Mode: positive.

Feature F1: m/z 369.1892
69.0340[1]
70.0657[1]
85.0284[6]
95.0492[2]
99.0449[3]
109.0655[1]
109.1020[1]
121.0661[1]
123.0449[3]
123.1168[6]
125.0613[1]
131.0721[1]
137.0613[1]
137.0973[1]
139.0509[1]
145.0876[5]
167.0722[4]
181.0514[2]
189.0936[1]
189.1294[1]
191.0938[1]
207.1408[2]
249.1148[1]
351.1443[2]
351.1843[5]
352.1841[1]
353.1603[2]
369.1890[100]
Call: Fragments with one fitting formula: 137.0973 C9H13O+, 123.1168 C9H15+, 123.0449 C7H7O2+, 109.1020 C8H13+, 99.0449 C5H7O2+, 85.0284 C4H5O2+, 70.0657 C4H8N+. Commonly read as 70.0657 (proline immonium), though other structures fit. No formula scored well. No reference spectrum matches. Retention time: 112 s.

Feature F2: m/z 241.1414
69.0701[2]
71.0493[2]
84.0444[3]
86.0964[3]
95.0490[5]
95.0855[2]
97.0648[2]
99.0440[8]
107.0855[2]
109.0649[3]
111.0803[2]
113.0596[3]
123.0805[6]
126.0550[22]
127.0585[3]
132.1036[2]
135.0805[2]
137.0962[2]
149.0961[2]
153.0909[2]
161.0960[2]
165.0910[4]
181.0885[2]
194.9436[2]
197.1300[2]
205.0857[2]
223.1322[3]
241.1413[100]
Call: Precursor loses H2O to 223.1322. Fragments with one fitting formula: 107.0855 C8H11+, 95.0855 C7H11+, 86.0964 C5H12N+, 69.0701 C5H9+. Commonly read as 86.0964 (leucine or isoleucine immonium), though other structures fit. No formula scored well. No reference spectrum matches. Retention time: 113 s.

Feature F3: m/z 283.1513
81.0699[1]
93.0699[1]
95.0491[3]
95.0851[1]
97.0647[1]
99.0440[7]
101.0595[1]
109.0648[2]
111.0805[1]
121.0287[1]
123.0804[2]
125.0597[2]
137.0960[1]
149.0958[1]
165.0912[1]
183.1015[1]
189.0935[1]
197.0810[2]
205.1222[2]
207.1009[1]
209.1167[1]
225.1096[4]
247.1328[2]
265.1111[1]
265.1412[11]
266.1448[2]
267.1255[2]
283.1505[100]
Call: Precursor loses H2O to 265.1412. Fragments with one fitting formula: 93.0699 C7H9+, 81.0699 C6H9+. Tentative formulas, best first: C13H24NaO5+, score 0.36. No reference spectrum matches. Retention time: 114 s.

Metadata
Source: Homo sapiens
Mass spectrometer: Q Exactive
Preparation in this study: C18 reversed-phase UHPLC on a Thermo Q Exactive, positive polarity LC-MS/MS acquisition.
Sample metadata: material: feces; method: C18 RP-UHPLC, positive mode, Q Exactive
Title: ONR HumanStudy
Tags: Sleep
